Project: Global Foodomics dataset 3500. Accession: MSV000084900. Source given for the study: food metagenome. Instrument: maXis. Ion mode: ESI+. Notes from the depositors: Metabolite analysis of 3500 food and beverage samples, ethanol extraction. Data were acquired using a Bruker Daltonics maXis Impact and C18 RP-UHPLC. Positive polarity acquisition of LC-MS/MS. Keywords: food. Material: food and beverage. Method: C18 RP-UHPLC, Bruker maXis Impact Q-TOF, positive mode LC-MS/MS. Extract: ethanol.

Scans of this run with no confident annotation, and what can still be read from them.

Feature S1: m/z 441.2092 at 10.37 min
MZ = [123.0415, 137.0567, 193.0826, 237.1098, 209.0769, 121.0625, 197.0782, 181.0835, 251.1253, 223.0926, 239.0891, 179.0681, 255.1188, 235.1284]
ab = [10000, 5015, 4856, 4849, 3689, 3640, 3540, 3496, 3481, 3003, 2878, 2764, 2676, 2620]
ann = ["", "C6H10NaO2+", "C9H14NaO3+", "C11H18NaO4+", "C9H14NaO4+", "C6H10NaO+", "C8H14NaO4+", "C8H14NaO3+", "C12H20NaO4+ (loss of C8H14O5)", "C10H16NaO4+", "C10H16NaO5+", "C8H12NaO3+", "C11H20NaO5+ (loss of C9H14O4)", "C12H20NaO3+"]
Call: Ion C20H34NaO9+, likely [M+Na]+ of C20H34O9; structure open. A better scan would help confirm this. Estimated probability 0.76.

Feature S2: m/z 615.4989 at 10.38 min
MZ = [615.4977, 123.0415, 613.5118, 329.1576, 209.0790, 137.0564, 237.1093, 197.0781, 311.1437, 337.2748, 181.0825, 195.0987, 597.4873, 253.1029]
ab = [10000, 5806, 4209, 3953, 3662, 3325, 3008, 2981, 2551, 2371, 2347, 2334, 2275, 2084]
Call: Tentative composition C39H67O5+. A better scan would help confirm this.

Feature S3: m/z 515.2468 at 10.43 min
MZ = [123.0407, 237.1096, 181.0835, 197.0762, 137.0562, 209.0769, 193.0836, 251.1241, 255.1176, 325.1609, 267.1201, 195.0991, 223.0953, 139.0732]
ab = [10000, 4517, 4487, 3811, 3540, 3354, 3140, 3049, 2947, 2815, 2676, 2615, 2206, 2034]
ann = ["", "C11H18NaO4+", "C8H14NaO3+", "", "C6H10NaO2+", "C9H14NaO4+", "C9H14NaO3+", "C12H20NaO4+", "", "C15H26NaO6+ (loss of C8H14O5)", "C12H20NaO5+", "C9H16NaO3+", "C12H15O4+", "C6H12NaO2+"]
Call: Ion C23H40NaO11+, likely [M+Na]+ of C23H40O11; structure open. Estimated probability 0.72.

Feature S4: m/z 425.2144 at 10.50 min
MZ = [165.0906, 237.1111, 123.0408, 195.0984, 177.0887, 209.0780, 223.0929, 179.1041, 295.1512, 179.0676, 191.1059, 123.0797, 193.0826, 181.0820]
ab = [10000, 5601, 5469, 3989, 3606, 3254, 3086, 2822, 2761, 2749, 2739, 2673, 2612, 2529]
ann = ["C10H13O2+", "C13H17O4+ (loss of C7H17NaO4)", "", "C9H16NaO3+", "C9H14NaO2+", "C9H14NaO4+", "C10H16NaO4+", "C9H16NaO2+", "C14H24NaO5+ (loss of C6H10O3)", "C8H12NaO3+", "C12H15O2+", "C8H11O+", "C9H14NaO3+", "C8H14NaO3+"]
Call: Ion C20H34NaO8+, likely [M+Na]+ of C20H34O8; structure open. A better scan would help confirm this. Estimated probability 0.78.

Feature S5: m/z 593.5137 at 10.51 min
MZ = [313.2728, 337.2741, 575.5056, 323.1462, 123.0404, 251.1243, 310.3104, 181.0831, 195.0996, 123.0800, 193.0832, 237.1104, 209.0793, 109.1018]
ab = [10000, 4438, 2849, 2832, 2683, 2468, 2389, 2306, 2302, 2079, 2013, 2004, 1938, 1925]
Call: Tentative composition C37H69O5+.

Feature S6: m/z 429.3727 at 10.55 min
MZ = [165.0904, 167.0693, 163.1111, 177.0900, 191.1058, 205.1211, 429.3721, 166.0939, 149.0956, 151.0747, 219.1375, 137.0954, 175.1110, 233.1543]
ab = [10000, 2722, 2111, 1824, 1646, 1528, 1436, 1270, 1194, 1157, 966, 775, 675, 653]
ann = ["C10H13O2+", "", "C11H15O+", "C11H13O2+", "C12H15O2+", "C13H17O2+", "C29H49O2+ (precursor)", "", "C10H13O+", "C9H11O2+", "C14H19O2+", "C9H13O+", "C12H15O+", ""]
Call: Tentative composition C29H49O2+. Estimated probability 0.58.
Chance of each structure: Cc1c(C)c2c(c(C)c1O)C=CC(C)(CCCC(C)CCCC(C)CCCC(C)C)O2 as [M+H]+ 0.30 | Tocopherylquinone, CC1=C(C)C(=O)C(CCC(C)(O)CCCC(C)CCCC(C)CCCC(C)C)=C(C)C1=O as [M+H-H2O]+ 0.07 | not listed 0.63

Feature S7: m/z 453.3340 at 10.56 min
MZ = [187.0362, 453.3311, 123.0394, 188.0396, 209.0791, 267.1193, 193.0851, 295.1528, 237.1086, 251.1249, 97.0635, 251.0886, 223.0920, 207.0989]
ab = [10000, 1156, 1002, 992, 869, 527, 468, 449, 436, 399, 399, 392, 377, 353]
ann = ["C9H8NaO3+", "C28H46NaO3+ (precursor)", "", "", "", "", "C11H13O3+", "", "", "", "", "", "", ""]
Call: Tentative composition C28H46NaO3+. Another ion of the same compound would help confirm this. Estimated probability 0.78.

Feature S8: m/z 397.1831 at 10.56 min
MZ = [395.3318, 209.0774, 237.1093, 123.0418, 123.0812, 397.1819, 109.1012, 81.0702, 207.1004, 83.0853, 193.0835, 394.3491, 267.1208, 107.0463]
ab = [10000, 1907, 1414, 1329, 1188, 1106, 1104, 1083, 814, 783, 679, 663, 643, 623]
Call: Composition C18H30NaO8+; not identified further. A better scan would help confirm this.

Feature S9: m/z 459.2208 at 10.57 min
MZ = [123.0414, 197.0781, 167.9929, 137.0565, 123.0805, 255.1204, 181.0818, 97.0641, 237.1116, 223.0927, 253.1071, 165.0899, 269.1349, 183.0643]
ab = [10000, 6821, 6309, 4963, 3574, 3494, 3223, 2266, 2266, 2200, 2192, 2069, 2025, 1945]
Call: Small ions: 123.0805 C8H11O+.

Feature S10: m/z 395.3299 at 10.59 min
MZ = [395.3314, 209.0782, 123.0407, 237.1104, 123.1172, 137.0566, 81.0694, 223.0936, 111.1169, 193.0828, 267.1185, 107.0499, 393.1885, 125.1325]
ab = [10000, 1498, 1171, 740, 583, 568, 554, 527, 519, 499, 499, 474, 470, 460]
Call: Small ions: 125.1325 C9H17+, 111.1169 C8H15+, 81.0694 C6H9+.

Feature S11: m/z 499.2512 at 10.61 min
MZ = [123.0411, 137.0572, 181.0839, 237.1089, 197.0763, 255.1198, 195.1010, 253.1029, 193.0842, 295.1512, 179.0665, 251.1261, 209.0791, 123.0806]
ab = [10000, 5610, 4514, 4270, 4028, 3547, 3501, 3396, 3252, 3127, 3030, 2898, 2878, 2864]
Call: Small ions: 123.0806 C8H11O+.

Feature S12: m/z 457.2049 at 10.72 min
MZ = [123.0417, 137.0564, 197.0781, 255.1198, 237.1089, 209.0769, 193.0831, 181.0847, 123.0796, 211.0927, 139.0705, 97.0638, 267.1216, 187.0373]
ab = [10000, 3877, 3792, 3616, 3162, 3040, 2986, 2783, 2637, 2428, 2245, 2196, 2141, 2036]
ann = ["", "C6H10NaO2+", "C8H14NaO4+", "C11H20NaO5+", "C11H18NaO4+", "C9H14NaO4+", "C9H14NaO3+", "C10H13O3+", "C8H11O+", "C9H16NaO4+", "", "C6H9O+", "C14H19O5+ (loss of C6H15NaO5)", "C11H7O3+"]
Call: Ion C20H34NaO10+, likely [M+Na]+ of C20H34O10; structure open. A better scan would help confirm this. Estimated probability 0.72.

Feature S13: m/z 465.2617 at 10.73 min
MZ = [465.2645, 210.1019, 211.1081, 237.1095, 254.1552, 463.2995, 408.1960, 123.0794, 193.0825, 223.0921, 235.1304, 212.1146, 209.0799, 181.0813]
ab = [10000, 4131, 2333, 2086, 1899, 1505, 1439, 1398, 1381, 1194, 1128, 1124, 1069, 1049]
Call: No annotation.

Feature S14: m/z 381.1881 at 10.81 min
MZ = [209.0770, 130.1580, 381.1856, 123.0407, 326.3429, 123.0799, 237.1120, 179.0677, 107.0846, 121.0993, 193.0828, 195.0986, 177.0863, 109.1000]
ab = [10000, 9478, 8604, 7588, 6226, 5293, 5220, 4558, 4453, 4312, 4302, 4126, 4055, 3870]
ann = ["C9H14NaO4+ (loss of C9H16O3)", "", "C18H30NaO7+ (precursor)", "", "", "C8H11O+", "C13H17O4+ (loss of C5H13NaO3)", "C8H12NaO3+", "C8H11+", "", "C9H14NaO3+ (loss of C9H16O4)", "C9H16NaO3+ (loss of C9H14O4)", "", "C8H13+"]
Call: Tentative composition C18H30NaO7+. The call may need more than this one scan. Estimated probability 0.54.

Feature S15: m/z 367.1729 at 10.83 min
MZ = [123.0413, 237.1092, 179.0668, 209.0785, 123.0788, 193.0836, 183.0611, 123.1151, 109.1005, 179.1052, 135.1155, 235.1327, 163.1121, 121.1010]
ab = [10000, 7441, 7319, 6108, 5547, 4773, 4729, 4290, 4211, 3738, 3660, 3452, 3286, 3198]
ann = ["", "C11H18NaO4+ (loss of C6H10O3)", "C8H12NaO3+ (loss of C9H16O4)", "C9H14NaO4+ (loss of C8H14O3)", "", "C9H14NaO3+ (loss of C8H14O4)", "C7H12NaO4+ (loss of C10H16O3)", "", "C8H13+", "C11H15O2+ (loss of C6H13NaO5)", "C10H15+", "C14H19O3+ (loss of C3H9NaO4)", "", "C9H13+"]
Call: Tentative composition C17H28NaO7+. The call may need more than this one scan. Estimated probability 0.66.

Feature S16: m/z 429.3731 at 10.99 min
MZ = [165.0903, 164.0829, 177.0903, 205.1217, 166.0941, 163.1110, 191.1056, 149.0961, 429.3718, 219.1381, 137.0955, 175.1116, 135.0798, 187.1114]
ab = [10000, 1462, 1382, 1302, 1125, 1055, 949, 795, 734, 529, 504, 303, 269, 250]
ann = ["C10H13O2+", "C10H12O2+•", "C11H13O2+", "C13H17O2+", "", "C11H15O+", "C12H15O2+", "C10H13O+", "C29H49O2+ (precursor)", "C14H19O2+", "C9H13O+", "", "", ""]
Call: Ion C29H49O2+, likely [M+H]+ of C29H48O2; structure open. Likely class: Prenol lipids. Estimated probability 0.74.
Chance of each structure for C29H48O2 [M+H]+: C=C(C)CCCC(C)CCCC(C)CCCC1(C)CCc2c(C)c(O)c(C)c(C)c2O1 0.30 | C=C(C)C(CCC(C)CCCC(C)C)CCC1(C)CCc2c(C)c(O)c(C)c(C)c2O1 0.03 | not listed 0.67

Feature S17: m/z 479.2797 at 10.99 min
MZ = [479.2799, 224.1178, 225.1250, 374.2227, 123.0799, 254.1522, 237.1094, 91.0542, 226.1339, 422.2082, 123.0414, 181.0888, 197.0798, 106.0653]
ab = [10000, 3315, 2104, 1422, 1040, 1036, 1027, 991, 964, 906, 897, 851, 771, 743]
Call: Small ions: 123.0799 C8H11O+, 106.0653 C7H8N+, 91.0542 C7H7+.

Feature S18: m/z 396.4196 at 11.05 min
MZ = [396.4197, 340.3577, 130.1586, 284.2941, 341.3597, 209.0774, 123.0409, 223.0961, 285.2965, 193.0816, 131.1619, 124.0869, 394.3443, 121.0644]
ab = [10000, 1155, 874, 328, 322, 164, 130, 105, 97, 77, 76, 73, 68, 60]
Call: Composition C26H54NO+; not identified further. A better scan would help confirm this.

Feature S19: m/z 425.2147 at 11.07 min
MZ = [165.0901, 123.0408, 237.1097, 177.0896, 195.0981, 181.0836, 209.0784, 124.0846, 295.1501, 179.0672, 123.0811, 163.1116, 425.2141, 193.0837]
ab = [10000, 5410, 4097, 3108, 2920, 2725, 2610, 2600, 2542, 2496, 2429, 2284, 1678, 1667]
ann = ["C10H13O2+", "", "C11H18NaO4+ (loss of C9H16O4)", "C11H13O2+", "C9H16NaO3+", "C8H14NaO3+", "C9H14NaO4+", "", "C14H24NaO5+ (loss of C6H10O3)", "C8H12NaO3+", "", "C11H15O+", "C20H34NaO8+ (precursor)", "C9H14NaO3+"]
Call: Ion C20H34NaO8+, likely [M+Na]+ of C20H34O8; structure open. A better scan would help confirm this. Estimated probability 0.86.

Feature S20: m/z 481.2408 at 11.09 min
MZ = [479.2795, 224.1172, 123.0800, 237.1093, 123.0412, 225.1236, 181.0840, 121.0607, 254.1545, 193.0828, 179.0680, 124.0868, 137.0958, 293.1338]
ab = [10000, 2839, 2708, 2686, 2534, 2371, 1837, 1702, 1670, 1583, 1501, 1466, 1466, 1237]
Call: Small ions: 137.0958 C9H13O+, 123.0800 C8H11O+.

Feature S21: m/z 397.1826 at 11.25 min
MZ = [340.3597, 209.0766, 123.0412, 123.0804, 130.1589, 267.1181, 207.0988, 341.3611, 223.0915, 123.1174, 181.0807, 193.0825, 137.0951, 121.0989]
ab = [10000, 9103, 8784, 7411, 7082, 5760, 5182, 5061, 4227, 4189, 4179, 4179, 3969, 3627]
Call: Small ions: 130.1589 C8H20N+, 123.0804 C8H11O+.

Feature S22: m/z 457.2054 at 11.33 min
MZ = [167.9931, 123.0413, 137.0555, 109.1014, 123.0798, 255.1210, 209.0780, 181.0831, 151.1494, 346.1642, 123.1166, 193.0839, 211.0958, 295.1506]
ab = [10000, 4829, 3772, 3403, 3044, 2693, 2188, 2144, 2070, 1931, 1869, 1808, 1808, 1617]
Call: Precursor loses C6H10O5 to 295.1506. Small ions: 123.1166 C9H15+, 109.1014 C8H13+.

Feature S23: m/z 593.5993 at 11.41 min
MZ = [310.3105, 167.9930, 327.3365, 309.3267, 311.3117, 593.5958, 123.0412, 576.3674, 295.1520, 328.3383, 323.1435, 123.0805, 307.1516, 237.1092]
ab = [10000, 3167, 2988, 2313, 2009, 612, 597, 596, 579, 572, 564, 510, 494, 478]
ann = ["C20H40NO+", "", "C20H43N2O+", "", "", "C38H77N2O2+ (precursor)", "", "", "", "", "", "C8H11O+", "", ""]
Call: [M+H]+ of C38H76N2O2; a weak lead is CCCCCCCCCCCCCCCCCC(=O)NCCNC(=O)CCCCCCCCCCCCCCCCC or something close to it. Estimated probability 0.64.
Chance of each structure for C38H76N2O2 [M+H]+: CCCCCCCCCCCCCCCCCC(=O)NCCNC(=O)CCCCCCCCCCCCCCCCC 0.64 | N-(2-aminoethyl)-N-octadecanoyloctadecanamide, CCCCCCCCCCCCCCCCCC(=O)N(CCN)C(=O)CCCCCCCCCCCCCCCCC 0.03 | CC(C)CCCCCCCCCCCCCCC(=O)NCCNC(=O)CCCCCCCCCCCCCCC(C)C 0.03 | not listed 0.30

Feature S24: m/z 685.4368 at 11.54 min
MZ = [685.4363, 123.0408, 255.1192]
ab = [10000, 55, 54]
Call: Tentative composition C42H63NaO4P+. Another ion of the same compound would help confirm this.

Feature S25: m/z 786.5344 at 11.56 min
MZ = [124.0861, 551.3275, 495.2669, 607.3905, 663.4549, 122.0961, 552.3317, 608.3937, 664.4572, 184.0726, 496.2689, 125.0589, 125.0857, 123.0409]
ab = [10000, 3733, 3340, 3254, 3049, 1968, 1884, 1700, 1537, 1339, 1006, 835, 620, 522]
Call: Small ions: 124.0861 C6H10N3+, 122.0961 C8H12N+.

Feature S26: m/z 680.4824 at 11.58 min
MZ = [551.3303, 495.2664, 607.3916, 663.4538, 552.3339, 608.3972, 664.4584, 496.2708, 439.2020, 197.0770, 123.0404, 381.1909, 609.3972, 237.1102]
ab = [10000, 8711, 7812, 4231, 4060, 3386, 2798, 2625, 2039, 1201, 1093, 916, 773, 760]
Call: Tentative composition C42H67NO4P+.

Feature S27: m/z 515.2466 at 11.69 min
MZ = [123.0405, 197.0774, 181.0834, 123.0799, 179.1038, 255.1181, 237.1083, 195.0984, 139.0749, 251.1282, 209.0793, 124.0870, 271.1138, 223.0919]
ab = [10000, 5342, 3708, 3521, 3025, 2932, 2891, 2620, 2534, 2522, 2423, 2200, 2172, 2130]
ann = ["", "C6H9N6O2+", "", "C8H11O+", "C7H11N6+", "", "", "C7H11N6O+", "C8H11O2+", "C15H15N4+", "C11H13O4+", "C6H10N3+", "", ""]
Call: Tentative composition C21H35N6O9+. The call may need more than this one scan. Estimated probability 0.77.

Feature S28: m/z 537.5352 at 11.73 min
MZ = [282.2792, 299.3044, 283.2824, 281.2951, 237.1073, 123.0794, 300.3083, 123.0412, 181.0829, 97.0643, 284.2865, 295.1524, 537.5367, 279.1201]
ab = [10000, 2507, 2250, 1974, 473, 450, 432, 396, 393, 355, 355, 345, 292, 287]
ann = ["C18H36NO+", "C18H39N2O+", "", "C18H37N2+", "", "C8H11O+", "", "", "", "", "", "", "C34H69N2O2+ (precursor)", ""]
Call: [M+H]+ of C34H68N2O2; a weak lead is N-[2-(hexadecanoylamino)ethyl]hexadecanamide, CCCCCCCCCCCCCCCC(=O)NCCNC(=O)CCCCCCCCCCCCCCC or something close to it. Likely class: Fatty Acyls. Estimated probability 0.64.
Chance of each structure for C34H68N2O2 [M+H]+: N-[2-(hexadecanoylamino)ethyl]hexadecanamide, CCCCCCCCCCCCCCCC(=O)NCCNC(=O)CCCCCCCCCCCCCCC 0.64 | not listed 0.36

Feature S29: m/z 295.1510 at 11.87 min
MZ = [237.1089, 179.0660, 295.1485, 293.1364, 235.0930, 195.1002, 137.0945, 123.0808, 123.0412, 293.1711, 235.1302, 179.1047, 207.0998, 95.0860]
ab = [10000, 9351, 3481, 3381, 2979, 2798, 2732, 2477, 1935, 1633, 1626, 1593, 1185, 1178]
ann = ["C11H18NaO4+ (loss of C3H6O)", "", "C14H24NaO5+ (precursor)", "", "C11H16NaO4+ (loss of C3H8O)", "C11H15O3+ (loss of C3H9NaO2)", "", "C8H11O+ (loss of C6H13NaO4)", "", "", "C12H20NaO3+ (loss of C2H4O2)", "", "C12H15O3+ (loss of C2H9NaO2)", "C7H11+"]
Call: Tentative composition C14H24NaO5+. A better scan would help confirm this. Estimated probability 0.76.
Chance of each structure for C14H24O5 [M+Na]+: 1,2-bis[(4S)-2,2-dimethyl-1,3-dioxolan-4-yl]but-3-en-2-ol, C=CC(O)(CC1COC(C)(C)O1)C1COC(C)(C)O1 0.12 | not listed 0.88
